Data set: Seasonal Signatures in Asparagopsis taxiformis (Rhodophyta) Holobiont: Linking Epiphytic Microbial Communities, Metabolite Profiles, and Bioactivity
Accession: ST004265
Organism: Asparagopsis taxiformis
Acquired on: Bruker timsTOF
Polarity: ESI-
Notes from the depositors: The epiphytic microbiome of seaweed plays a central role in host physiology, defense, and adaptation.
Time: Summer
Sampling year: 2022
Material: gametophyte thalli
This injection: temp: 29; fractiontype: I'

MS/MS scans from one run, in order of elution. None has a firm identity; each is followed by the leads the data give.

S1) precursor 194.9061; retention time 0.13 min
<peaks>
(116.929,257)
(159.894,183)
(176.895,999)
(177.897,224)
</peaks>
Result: Reads as inorganic or metal-containing ion.

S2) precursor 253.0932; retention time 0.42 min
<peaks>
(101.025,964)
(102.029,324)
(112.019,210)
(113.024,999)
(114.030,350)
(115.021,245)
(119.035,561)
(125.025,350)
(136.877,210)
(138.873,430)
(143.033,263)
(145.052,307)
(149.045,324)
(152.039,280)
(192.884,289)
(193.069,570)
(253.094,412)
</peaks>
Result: Ion formula C9H17O8-; adduct and structure open. A better scan would help confirm this.

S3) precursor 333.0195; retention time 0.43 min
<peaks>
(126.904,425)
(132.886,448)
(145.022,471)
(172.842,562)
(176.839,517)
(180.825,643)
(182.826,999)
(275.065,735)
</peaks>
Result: Tentative composition C9H18BrO8-. A better scan would help confirm this. Much of the strong signal is not assigned to this ion.

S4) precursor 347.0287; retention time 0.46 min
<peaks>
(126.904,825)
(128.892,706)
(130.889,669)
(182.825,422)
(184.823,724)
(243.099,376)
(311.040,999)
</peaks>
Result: Reads as inorganic or metal-containing ion. A better scan would help confirm this.

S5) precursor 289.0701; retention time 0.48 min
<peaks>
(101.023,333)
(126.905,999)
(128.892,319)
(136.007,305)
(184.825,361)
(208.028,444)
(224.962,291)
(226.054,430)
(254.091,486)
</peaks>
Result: Ion formula C9H18ClO8-; adduct and structure open. This ion alone may not settle the call. Much of the strong signal is not assigned to this ion.

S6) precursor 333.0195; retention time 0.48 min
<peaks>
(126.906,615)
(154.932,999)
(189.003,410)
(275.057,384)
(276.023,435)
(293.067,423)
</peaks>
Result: Tentative composition C9H18BrO8-. A better scan would help confirm this. Much of the strong signal is not assigned to this ion.

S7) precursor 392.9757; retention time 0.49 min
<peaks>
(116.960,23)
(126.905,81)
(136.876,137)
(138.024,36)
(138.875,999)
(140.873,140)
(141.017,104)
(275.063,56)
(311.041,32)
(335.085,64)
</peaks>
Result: Reads as inorganic or metal-containing ion.

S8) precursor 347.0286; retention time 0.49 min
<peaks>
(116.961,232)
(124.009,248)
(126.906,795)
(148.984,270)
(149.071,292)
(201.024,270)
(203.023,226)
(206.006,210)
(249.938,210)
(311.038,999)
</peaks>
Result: Reads as inorganic or metal-containing ion. A better scan would help confirm this.
